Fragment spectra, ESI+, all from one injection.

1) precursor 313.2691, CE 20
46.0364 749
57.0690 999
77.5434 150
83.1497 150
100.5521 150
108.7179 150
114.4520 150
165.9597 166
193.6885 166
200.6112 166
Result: Ion formula C19H37O3+; adduct and structure open. This scan alone may not settle the call. Much of the strong signal is not assigned to this ion. Retention 28.6 min.

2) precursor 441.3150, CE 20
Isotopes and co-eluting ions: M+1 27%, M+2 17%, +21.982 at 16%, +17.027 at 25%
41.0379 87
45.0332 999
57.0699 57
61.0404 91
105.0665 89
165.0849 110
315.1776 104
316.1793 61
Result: Low-mass fragments fit 57.0699 C4H9+, 45.0332 C2H5O+, 41.0379 C3H5+. Retention 28.7 min.

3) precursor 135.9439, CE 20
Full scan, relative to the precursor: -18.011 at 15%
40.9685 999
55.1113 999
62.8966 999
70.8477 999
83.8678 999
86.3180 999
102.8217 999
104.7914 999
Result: Reads as inorganic or metal-containing ion. This scan alone may not settle the call. Retention 28.7 min.

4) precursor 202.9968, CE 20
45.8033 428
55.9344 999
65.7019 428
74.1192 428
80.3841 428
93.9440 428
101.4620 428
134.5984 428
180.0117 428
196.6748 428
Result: Reads as inorganic or metal-containing ion. This scan alone may not settle the call. Retention 28.7 min.

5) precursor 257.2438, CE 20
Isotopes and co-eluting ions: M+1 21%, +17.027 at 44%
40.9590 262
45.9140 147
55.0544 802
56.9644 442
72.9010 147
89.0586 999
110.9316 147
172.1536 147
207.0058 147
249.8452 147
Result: Low-mass fragments fit 89.0586 C4H9O2+, 55.0544 C4H7+. Often a marker: 89.0586 (polyethylene glycol unit); isomers are possible. Retention 28.7 min.

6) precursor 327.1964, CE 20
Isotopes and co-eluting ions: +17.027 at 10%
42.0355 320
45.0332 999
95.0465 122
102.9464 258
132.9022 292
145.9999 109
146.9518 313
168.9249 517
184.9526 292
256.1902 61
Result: Low-mass fragments fit 45.0332 C2H5O+, 42.0355 C2H4N+. Retention 28.7 min.

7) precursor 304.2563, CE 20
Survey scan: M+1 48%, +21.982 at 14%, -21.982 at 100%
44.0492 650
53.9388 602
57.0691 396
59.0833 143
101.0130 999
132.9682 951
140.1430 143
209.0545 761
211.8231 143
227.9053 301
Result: Low-mass fragments fit 140.1430 C9H18N+, 59.0833 C4H11+, 57.0691 C4H9+, 44.0492 C2H6N+. Retention 28.7 min.

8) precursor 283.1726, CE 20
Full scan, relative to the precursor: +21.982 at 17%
41.0378 480 C3H5+
45.0325 999 C2H5O+
69.0701 219 C5H9+
71.0859 143 C5H11+
73.0664 232
75.0762 219
85.1013 122 C6H13+
187.9719 42
Result: Best ion formula, uncertain: C12H27O7+. This scan alone may not settle the call. Retention 28.7 min.

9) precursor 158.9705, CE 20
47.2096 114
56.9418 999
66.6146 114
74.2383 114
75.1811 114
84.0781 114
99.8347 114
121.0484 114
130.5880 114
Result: Probably not a sample metabolite as such: iron adduct ion, FeC4H7O3+. This scan alone may not settle the call. Retention 28.7 min.

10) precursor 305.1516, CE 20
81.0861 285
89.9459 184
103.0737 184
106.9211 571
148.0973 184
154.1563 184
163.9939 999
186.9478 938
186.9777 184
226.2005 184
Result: Best ion formula, uncertain: C12H26NaO7+. This ion alone may not settle the call. Much of the strong signal is not assigned to this ion. The spectrum may be mixed. Retention 28.7 min.

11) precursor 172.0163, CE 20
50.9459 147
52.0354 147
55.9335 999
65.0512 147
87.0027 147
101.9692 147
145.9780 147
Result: Reads as inorganic or metal-containing ion. Retention 28.7 min.

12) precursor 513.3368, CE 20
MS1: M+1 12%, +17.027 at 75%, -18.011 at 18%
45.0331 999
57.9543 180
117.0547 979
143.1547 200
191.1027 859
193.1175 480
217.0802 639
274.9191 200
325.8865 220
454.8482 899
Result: Low-mass fragments fit 143.1547 C8H19N2+, 45.0331 C2H5O+. Retention 28.7 min.

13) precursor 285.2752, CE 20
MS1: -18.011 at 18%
41.0377 259 C3H5+
43.0176 679 C2H3O+
45.0329 999 C2H5O+
57.0699 542 C4H9+
73.0296 518 C3H5O2+
89.0570 518
115.9128 111
125.8646 111
166.9578 518
199.8528 579
Result: Best ion formula, uncertain: C18H37O2+. This scan alone may not settle the call. Retention 28.8 min.
Chance of each structure for C18H36O2 [M+H]+: stearic acid, CCCCCCCCCCCCCCCCCC(=O)O 0.26; octyl decanoate, CCCCCCCCCC(=O)OCCCCCCCC 0.04; Hexyl laurate, CCCCCCCCCCCC(=O)OCCCCCC 0.04; not listed 0.66

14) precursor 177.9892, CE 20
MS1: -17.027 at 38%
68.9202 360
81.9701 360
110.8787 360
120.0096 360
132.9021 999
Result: Reads as inorganic or metal-containing ion. Retention 28.8 min.

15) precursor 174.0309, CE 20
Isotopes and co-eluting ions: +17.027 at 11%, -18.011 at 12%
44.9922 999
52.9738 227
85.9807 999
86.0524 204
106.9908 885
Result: Best ion formula, uncertain: C5H8N3O2S+. Retention 28.8 min.

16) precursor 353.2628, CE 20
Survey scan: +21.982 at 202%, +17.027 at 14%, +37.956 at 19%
45.0326 999 C2H5O+
45.0387 347
57.0697 423 C4H9+
121.0635 491
125.1317 322 C9H17+
133.0839 364
136.0683 356
145.0448 491 C4H10NaO4+
145.0679 76
247.2059 220 C17H27O+
Result: Best ion formula, uncertain: C19H38NaO4+. This ion alone may not settle the call. Retention 28.8 min.

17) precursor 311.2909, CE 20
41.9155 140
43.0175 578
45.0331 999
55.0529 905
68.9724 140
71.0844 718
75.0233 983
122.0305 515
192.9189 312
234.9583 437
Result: Formula candidates: C20H39O2+, score 0.61. The first would be C20H38O2 as [M+H]+. If C20H39O2+: fragments: 71.0844 C5H11+, 55.0529 C4H7+, 45.0331 C2H5O+, 43.0175 C2H3O+. Retention 28.9 min.

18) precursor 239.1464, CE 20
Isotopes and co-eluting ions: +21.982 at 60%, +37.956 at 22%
43.9357 97
44.4289 97
45.0330 999 C2H5O+
56.8801 97
95.5228 97
105.6038 97
110.5743 97
152.4904 97
176.8708 97
199.7172 97
Result: Likely formula C10H22O6 ([M+H]+, ion C10H23O6+). This scan alone may not settle the call. Retention 28.9 min.
Chance of each structure for C10H22O6 [M+H]+: pentaethylene glycol, OCCOCCOCCOCCOCCO 0.27; not listed 0.73

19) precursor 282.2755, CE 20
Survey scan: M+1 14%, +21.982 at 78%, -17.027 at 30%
43.0542 639 C3H7+
44.0110 494 CH2NO+
45.0333 999 C2H5O+
60.0795 337 C3H10N+
67.0543 285 C5H7+
69.0279 81
97.0988 256 C7H13+
100.9560 52
107.0856 197 C8H11+
114.9856 320
Result: Best ion formula, uncertain: C18H36NO+. This scan alone may not settle the call. Retention 28.9 min.

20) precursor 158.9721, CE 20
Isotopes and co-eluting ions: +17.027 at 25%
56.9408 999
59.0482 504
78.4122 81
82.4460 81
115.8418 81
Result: Reads as inorganic or metal-containing ion. This scan alone may not settle the call. Retention 29.0 min.

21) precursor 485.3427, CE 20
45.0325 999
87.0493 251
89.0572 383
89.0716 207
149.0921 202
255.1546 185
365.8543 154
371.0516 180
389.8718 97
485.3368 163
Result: Low-mass fragments fit 89.0716 C3H9N2O+, 45.0325 C2H5O+. Retention 29.0 min.

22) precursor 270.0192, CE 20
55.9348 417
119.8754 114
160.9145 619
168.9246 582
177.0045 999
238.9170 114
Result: Reads as inorganic or metal-containing ion. Retention 29.0 min.

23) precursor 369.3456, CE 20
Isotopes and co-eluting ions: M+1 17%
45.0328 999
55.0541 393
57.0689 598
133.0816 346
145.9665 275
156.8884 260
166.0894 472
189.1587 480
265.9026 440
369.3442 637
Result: Low-mass fragments fit 57.0689 C4H9+, 55.0541 C4H7+, 45.0328 C2H5O+. Formula candidates: C22H45N2O2+, score 0.29. Retention 29.1 min.

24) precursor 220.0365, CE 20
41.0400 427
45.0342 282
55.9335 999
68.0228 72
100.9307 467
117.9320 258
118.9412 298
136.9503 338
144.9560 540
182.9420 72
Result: Reads as inorganic or metal-containing ion. Retention 29.1 min.

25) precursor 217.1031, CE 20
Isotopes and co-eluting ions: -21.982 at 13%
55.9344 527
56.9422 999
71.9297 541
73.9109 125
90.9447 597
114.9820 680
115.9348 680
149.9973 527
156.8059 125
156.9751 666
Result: Reads as inorganic or metal-containing ion. This scan alone may not settle the call. Retention 29.1 min.

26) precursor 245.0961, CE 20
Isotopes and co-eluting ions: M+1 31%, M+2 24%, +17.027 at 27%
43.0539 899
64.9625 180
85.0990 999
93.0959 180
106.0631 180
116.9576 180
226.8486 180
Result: Low-mass fragments fit 85.0990 C6H13+, 43.0539 C3H7+. Retention 29.1 min.

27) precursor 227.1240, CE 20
41.0377 711 C3H5+
45.0330 999 C2H5O+
46.0677 480
78.9057 86
85.0494 96
112.9220 86
159.9072 86
164.0075 86
195.8447 86
195.8689 86
Result: Best ion formula, uncertain: C12H19O4+. This scan alone may not settle the call. Retention 29.2 min.
Chance of each structure for C12H18O4 [M+H]+: Dibutyl squarate, CCCCOc1c(OCCCC)c(=O)c1=O 0.20; CCCCOC(=O)C1=CC(=O)CC(C)(C)O1 0.03; not listed 0.77

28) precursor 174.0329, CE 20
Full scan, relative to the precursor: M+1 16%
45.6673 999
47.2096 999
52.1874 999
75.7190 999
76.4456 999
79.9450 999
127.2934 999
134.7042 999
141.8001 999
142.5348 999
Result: Best ion formula, uncertain: C5H8N3O2S+. This scan alone may not settle the call. Much of the strong signal is not assigned to this ion. Retention 29.2 min.

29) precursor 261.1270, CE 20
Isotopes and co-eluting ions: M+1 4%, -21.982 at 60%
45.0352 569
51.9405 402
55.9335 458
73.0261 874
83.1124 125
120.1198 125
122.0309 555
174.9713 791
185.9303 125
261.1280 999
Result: Low-mass fragments fit 73.0261 C3H5O2+, 45.0352 C2H5O+. Retention 29.2 min.

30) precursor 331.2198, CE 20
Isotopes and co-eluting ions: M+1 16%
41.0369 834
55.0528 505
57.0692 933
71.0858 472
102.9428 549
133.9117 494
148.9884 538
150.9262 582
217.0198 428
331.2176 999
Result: Low-mass fragments fit 71.0858 C5H11+, 57.0692 C4H9+, 55.0528 C4H7+, 41.0369 C3H5+. Retention 29.3 min.

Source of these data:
Source: Homo sapiens
Mass spectrometer: Bruker TIMS tof MS
Material: urine
Extract: FASP filtrate
Sample: factor: Metabolite peak Area; sample source: Urine
Title: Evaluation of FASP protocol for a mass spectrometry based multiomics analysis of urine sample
